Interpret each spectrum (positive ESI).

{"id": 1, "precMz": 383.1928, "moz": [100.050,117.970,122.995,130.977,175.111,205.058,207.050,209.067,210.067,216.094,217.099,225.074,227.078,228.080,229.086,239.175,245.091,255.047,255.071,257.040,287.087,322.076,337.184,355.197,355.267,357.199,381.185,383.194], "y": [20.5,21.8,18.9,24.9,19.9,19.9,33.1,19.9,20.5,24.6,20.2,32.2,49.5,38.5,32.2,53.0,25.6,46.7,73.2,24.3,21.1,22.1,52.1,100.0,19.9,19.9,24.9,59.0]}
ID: Neutral losses: CO to 355.197. By mass alone: 100.050 C3H6N3O+. Formula: undetermined. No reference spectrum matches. tR 58 s.

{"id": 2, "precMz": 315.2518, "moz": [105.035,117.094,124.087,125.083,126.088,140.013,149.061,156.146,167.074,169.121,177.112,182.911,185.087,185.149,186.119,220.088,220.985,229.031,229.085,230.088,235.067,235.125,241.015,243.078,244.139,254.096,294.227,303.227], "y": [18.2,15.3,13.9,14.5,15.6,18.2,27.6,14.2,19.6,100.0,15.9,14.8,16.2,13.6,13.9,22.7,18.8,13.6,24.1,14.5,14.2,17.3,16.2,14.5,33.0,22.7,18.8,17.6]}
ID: Best ion formula, uncertain: C18H35O4+. The call may need more than this one scan. Some main peaks are unassigned, so the spectrum may be mixed. tR 62 s.

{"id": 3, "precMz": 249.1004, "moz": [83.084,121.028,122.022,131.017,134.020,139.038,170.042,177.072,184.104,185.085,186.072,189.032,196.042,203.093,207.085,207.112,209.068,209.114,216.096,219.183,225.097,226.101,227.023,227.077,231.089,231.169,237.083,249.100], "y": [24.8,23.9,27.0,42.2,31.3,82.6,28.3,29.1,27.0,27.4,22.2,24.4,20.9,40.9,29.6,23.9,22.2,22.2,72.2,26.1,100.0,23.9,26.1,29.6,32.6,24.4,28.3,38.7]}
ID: Neutral losses: H2O to 231.089, CH2O2 + H2O to 185.085. Formula: undetermined. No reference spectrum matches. tR 63 s.

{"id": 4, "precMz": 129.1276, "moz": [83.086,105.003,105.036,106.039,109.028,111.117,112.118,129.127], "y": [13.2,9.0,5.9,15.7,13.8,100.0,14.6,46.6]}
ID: Neutral losses: H2O to 111.117, C2H6O to 83.086. Candidate ion formulas, none certain: C8H17O+ 0.74. Top candidate: [M+H]+ of C8H16O. Under C8H17O+: assigned ions: 111.117 C8H15+, 83.086 C6H11+. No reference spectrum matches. tR 85 s.

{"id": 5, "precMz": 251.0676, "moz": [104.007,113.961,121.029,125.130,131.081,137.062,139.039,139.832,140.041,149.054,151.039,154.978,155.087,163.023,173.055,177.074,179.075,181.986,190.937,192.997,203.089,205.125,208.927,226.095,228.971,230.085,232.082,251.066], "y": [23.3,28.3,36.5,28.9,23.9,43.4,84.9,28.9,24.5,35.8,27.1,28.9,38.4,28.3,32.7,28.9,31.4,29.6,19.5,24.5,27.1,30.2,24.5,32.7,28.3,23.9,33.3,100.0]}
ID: By mass alone: 173.055 C6H9N2O4+, 155.087 C12H11+, 131.081 C5H11N2O2+. Formula: undetermined. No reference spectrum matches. tR 88 s.

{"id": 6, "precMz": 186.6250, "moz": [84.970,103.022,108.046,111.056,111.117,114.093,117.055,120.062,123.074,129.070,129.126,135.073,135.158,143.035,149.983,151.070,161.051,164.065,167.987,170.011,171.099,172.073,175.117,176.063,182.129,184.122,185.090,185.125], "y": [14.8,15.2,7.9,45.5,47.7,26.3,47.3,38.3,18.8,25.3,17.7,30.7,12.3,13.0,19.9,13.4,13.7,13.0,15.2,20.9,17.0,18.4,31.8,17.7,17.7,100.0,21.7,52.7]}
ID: Formula: undetermined. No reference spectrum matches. tR 103 s.

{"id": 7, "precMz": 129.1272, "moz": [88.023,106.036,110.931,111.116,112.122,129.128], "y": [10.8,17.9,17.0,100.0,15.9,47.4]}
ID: Likely formula C8H16O ([M+H]+, ion C8H17O+). tR 120 s.
Peak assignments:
111.116 C8H15+
129.128 C8H17O+ precursor
Ranked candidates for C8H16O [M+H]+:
2,5-diethyloxolane, CCC1CCC(CC)O1: 0.25
something else: 0.75

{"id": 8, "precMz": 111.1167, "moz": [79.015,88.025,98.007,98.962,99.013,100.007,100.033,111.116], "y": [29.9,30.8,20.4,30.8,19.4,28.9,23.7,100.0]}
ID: Best ion formula, uncertain: C8H15+. This ion alone may not settle the call. Some main peaks are unassigned, so the spectrum may be mixed. tR 120 s.

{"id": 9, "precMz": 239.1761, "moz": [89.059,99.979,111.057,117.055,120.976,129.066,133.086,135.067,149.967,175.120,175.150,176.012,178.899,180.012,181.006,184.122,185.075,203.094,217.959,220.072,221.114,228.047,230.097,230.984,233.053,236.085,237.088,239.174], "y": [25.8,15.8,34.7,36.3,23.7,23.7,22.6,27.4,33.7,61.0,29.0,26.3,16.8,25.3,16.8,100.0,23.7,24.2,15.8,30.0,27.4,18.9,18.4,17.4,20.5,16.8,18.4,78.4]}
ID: By mass alone: 89.059 C4H9O2+. Often a marker: 89.059 (polyethylene glycol unit); isomers are possible. Formula: undetermined. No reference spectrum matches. tR 120 s.

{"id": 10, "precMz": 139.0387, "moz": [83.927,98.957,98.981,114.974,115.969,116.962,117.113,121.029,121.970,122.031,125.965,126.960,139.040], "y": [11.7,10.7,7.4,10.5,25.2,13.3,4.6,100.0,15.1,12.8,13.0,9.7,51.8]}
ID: Likely formula C7H6O3 ([M+H]+, ion C7H7O3+). tR 121 s.

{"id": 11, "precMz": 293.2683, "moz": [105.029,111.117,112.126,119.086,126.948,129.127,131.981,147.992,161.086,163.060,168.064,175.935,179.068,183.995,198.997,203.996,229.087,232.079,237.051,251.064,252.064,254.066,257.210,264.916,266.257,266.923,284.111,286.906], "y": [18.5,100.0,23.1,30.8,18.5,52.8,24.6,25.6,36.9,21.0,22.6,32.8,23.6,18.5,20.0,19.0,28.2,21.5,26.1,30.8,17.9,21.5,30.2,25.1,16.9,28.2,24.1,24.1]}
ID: Neutral losses: HCN to 266.257. Formula: undetermined. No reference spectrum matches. tR 125 s.

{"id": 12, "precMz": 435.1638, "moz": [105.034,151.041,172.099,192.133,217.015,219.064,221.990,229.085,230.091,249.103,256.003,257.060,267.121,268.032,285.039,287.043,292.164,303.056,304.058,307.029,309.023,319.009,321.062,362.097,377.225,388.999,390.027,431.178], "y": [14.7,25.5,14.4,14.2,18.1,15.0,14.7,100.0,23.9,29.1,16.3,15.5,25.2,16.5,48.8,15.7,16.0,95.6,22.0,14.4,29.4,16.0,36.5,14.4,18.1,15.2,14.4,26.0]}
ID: Best ion formula, uncertain: C21H24N4NaO5+. tR 134 s.
Peak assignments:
105.034 C7H5O+
192.133 C7H18N3O3+
268.032 C11H7N3NaO4+
Ranked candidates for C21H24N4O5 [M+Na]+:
CCOCCCn1c(=NC(C)=O)c(C(=O)OCC)cc2c(=O)n3ccccc3nc21: 0.38
something else: 0.62

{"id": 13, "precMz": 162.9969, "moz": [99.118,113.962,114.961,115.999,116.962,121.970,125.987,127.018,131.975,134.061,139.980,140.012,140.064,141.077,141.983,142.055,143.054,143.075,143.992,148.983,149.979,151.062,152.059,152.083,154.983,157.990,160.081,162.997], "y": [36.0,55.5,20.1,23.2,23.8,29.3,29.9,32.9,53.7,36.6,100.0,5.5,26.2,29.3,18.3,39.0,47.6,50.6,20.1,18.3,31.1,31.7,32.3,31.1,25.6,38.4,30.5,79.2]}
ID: Formula: undetermined. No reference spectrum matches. tR 138 s.

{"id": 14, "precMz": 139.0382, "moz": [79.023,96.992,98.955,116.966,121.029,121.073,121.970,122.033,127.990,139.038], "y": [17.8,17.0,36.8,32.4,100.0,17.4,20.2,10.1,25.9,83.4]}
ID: Best ion formula, uncertain: C7H7O3+. A better scan would help confirm this. tR 155 s.

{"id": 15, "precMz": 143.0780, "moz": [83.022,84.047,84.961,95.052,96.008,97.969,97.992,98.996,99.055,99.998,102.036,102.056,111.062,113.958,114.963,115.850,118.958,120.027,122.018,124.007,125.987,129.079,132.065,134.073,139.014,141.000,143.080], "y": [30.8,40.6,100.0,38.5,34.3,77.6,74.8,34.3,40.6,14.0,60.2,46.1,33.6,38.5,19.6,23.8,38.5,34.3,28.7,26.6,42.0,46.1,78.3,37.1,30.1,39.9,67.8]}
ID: Formula: undetermined. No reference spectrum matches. tR 161 s.

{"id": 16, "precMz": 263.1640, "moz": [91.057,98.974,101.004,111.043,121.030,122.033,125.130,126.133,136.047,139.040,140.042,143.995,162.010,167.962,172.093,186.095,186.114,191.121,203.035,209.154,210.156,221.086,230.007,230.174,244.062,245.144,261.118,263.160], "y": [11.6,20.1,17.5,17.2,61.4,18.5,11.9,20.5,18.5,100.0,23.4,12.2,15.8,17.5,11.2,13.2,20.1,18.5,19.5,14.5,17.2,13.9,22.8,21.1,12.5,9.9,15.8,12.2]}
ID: Best ion formula, uncertain: C16H23O3+. Some main peaks are unassigned, so the spectrum may be mixed. tR 179 s.

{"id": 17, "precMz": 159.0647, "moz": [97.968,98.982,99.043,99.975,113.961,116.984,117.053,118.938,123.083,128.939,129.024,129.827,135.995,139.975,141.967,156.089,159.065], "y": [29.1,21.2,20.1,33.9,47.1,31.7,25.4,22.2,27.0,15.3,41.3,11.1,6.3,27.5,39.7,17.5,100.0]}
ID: Best ion formula, uncertain: C7H11O4+. A better scan would help confirm this. Some main peaks are unassigned, so the spectrum may be mixed. tR 183 s.

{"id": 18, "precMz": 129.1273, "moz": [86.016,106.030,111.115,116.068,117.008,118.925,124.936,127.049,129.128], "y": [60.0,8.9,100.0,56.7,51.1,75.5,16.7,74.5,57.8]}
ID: Best ion formula, uncertain: C8H17O+. tR 191 s.

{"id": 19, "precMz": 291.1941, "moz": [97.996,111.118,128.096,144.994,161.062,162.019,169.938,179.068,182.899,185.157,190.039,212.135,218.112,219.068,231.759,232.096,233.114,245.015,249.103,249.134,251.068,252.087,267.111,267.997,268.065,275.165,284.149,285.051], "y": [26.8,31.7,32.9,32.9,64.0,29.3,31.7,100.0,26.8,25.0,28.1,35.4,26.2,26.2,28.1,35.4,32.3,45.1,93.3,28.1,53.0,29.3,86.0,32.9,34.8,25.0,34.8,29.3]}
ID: Best ion formula, uncertain: C18H27O3+. A better scan would help confirm this. Some main peaks are unassigned, so the spectrum may be mixed. tR 205 s.

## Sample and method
Acquired on: maXis
Method: C18 reversed-phase, positive mode, maXis
Run type: blank
Title: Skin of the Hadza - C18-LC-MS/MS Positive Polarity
